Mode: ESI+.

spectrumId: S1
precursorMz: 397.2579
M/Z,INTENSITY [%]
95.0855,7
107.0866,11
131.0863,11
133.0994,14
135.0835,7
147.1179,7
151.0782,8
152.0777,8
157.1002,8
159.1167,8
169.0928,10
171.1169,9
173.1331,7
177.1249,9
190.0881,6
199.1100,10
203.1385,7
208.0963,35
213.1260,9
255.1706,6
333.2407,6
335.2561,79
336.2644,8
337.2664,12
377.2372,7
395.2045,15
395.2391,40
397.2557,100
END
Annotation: Best ion formula, uncertain: C22H37O6+. RT = 4.1 min

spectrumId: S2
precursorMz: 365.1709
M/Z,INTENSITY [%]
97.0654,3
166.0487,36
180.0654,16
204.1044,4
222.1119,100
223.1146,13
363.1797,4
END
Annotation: C18H25N2O6+; most likely C18H24N2O6 as [M+H]+. No structure assigned. Likely class: Carboxylic acids and derivatives. Confidence 0.75. RT = 3.7 min.
Peaks:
- 222.1119: C12H16NO3+
- 180.0654: C9H10NO3+

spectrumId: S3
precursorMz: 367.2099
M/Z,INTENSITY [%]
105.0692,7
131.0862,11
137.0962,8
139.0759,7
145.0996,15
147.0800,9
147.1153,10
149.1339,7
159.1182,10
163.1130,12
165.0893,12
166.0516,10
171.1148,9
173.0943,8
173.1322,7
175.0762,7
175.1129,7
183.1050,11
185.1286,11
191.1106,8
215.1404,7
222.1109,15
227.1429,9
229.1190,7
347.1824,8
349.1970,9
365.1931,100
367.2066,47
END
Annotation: Best ion formula, uncertain: C20H31O6+. This scan alone may not settle the call. RT = 3.8 min

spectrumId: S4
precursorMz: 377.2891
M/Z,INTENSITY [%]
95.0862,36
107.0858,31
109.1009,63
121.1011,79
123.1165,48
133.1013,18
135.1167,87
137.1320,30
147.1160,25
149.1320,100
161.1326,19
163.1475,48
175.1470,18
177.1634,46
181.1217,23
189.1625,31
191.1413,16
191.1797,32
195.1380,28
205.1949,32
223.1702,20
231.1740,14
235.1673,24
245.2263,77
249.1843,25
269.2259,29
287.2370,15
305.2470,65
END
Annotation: Best ion formula, uncertain: C20H41O6+. This ion alone may not settle the call. Confidence 0.76. RT = 3.6 min.
Peaks:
- 305.2470: C20H33O2+
- 287.2370: C20H31O+
- 245.2263: C18H29+
- 205.1949: C15H25+
- 195.1380: C12H19O2+
- 191.1797: C14H23+
- 181.1217: C11H17O2+
- 177.1634: C13H21+
- 175.1470: C13H19+
- 163.1475: C12H19+
- 161.1326: C12H17+
- 149.1320: C11H17+
- 147.1160: C11H15+
- 137.1320: C10H17+
- 135.1167: C10H15+
- 123.1165: C9H15+
- 121.1011: C9H13+
- 109.1009: C8H13+
- 107.0858: C8H11+
- 95.0862: C7H11+

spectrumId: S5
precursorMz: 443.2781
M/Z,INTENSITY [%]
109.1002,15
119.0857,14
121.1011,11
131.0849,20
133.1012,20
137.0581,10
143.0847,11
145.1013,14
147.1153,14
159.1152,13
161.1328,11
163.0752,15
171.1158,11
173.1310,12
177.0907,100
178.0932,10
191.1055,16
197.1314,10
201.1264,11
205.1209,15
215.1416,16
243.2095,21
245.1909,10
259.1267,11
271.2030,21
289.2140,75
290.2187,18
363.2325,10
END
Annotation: Composition C27H39O5+; not identified further. This scan alone may not settle the call. Confidence 0.93. RT = 3.8 min.
Peaks:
- 363.2325: C25H31O2+
- 245.1909: C17H25O+
- 243.2095: C18H27+
- 201.1264: C14H17O+
- 197.1314: C15H17+
- 177.0907: C11H13O2+
- 171.1158: C13H15+
- 163.0752: C10H11O2+
- 161.1328: C12H17+
- 143.0847: C11H11+
- 131.0849: C10H11+
- 121.1011: C9H13+
- 119.0857: C9H11+
- 109.1002: C8H13+

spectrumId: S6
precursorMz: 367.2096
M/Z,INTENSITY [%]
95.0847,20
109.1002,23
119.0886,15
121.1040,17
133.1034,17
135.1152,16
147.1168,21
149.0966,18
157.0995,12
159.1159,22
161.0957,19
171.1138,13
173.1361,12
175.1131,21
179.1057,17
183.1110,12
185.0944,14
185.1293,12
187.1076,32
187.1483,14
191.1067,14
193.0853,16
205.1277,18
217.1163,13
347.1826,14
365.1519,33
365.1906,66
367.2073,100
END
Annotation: Small ions: 159.1159 C12H15+, 149.0966 C10H13O+, 147.1168 C11H15+, 95.0847 C7H11+. Formula: undetermined. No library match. RT = 3.8 min

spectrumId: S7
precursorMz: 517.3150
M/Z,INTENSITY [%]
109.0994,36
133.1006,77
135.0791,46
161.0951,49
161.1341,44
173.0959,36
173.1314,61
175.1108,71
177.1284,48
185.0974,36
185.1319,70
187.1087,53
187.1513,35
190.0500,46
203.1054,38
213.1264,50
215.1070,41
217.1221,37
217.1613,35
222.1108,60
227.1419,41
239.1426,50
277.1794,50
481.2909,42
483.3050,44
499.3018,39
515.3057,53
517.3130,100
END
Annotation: Composition C30H45O7+; not identified further. RT = 4.1 min

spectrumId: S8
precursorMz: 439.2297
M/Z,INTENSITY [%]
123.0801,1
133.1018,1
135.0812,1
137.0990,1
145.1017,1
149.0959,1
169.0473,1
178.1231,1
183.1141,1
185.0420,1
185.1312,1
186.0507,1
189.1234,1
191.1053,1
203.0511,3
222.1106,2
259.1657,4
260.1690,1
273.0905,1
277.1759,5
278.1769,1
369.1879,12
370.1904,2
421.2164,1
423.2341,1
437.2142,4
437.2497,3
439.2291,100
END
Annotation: Best ion formula, uncertain: C21H36NaO8+. Confidence 0.83. RT = 3.6 min.
Peaks:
- 439.2291: precursor
- 369.1879: C17H30NaO7+
- 277.1759: C15H26NaO3+
- 259.1657: C15H24NaO2+
- 185.0420: C6H10NaO5+
- 169.0473: C6H10NaO4+
- 149.0959: C10H13O+
- 135.0812: C9H11O+
- 123.0801: C8H11O+

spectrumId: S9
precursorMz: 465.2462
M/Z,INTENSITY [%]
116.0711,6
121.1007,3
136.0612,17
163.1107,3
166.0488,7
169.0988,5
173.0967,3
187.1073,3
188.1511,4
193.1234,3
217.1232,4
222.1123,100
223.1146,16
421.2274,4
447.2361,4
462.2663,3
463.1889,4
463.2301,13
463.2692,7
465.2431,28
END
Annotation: Best ion formula, uncertain: C25H37O8+. This scan alone may not settle the call. Some main peaks are unassigned, so the spectrum may be mixed. RT = 4.0 min

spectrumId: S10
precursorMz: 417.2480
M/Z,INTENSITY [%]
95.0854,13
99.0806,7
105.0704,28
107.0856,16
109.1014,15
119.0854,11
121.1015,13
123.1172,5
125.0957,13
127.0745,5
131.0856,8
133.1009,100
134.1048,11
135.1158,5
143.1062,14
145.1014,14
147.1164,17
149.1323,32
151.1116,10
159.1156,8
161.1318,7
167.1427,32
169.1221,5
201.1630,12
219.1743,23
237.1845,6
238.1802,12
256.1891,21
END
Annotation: C21H37O8+; most likely C21H36O8 as [M+H]+. No structure assigned. Confidence 0.84. RT = 3.7 min.
Peaks:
- 237.1845: C15H25O2+
- 219.1743: C15H23O+
- 201.1630: C15H21+
- 169.1221: C10H17O2+
- 167.1427: C11H19O+
- 161.1318: C12H17+
- 151.1116: C10H15O+
- 149.1323: C11H17+
- 147.1164: C11H15+
- 143.1062: C8H15O2+
- 135.1158: C10H15+
- 131.0856: C10H11+
- 127.0745: C7H11O2+
- 125.0957: C8H13O+
- 123.1172: C9H15+
- 121.1015: C9H13+
- 119.0854: C9H11+
- 109.1014: C8H13+
- 107.0856: C8H11+
- 105.0704: C8H9+
- 99.0806: C6H11O+
- 95.0854: C7H11+

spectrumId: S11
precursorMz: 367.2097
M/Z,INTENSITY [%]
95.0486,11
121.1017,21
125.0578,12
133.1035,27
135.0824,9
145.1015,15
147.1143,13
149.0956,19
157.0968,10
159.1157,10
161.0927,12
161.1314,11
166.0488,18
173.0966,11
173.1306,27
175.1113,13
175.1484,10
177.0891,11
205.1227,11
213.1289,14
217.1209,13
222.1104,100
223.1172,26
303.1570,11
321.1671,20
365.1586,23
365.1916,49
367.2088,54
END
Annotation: Precursor loses C2H6O to 321.1671. Small ions: 121.1017 C9H13+. Formula: undetermined. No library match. RT = 3.7 min

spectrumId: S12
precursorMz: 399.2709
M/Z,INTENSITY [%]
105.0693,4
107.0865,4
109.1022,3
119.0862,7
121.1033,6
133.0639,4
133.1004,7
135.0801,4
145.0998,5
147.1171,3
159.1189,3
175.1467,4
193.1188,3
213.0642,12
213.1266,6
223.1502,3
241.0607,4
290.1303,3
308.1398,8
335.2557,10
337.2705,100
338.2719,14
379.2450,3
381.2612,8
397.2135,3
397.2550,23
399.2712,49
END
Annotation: C20H40NaO6+; most likely C20H40O6 as [M+Na]+. No structure assigned. Confidence 0.76. RT = 4.0 min.
Peaks:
- 399.2712: precursor
- 381.2612: C20H38NaO5+
- 337.2705: C19H38NaO3+
- 335.2557: C19H36NaO3+
- 119.0862: C9H11+
- 105.0693: C8H9+
Ranked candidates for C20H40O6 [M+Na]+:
- 0.05 3,6,8,11-Tetrahydroxy-16,17-dimethyloctadecanoic acid, CC(C)C(C)CCCCC(O)CCC(O)CC(O)CCC(O)CC(=O)O
- 0.95 none of these

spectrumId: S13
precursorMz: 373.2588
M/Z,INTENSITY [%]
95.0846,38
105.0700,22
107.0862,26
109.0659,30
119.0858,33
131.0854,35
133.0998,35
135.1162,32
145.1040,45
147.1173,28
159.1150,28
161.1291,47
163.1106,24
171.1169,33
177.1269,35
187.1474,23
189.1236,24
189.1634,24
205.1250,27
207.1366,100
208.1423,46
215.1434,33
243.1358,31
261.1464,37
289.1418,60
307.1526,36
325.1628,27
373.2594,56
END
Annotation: Small ions: 171.1169 C13H15+, 147.1173 C11H15+, 135.1162 C10H15+, 131.0854 C10H11+, 119.0858 C9H11+, 107.0862 C8H11+, 105.0700 C8H9+, 95.0846 C7H11+. Formula: undetermined. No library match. RT = 3.8 min

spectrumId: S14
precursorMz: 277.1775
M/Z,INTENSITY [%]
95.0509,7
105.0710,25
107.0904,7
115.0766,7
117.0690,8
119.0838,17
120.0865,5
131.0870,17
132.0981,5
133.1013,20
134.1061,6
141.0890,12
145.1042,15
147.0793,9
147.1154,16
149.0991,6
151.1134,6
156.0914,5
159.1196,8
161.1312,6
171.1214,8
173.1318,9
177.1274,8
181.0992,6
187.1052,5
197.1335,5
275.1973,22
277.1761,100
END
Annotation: Best ion formula, uncertain: C15H26NaO3+. This scan alone may not settle the call. RT = 4.2 min

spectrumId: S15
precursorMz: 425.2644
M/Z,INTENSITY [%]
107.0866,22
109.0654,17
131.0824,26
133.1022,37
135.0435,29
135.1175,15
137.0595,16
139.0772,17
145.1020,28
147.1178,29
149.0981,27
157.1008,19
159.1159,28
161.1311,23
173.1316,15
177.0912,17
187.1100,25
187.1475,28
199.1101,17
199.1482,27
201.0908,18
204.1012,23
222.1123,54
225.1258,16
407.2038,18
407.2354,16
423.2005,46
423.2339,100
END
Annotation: Small ions: 173.1316 C13H17+, 159.1159 C12H15+, 157.1008 C12H13+, 135.1175 C10H15+, 109.0654 C7H9O+. Formula: undetermined. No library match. RT = 3.8 min

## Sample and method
Organism or sample type: Atta texana
Instrument: maXis
Material: fungus garden
Method: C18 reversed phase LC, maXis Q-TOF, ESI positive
Extract: dichloromethane-methanol (2:1)
Setting: fungus garden layer A
Title: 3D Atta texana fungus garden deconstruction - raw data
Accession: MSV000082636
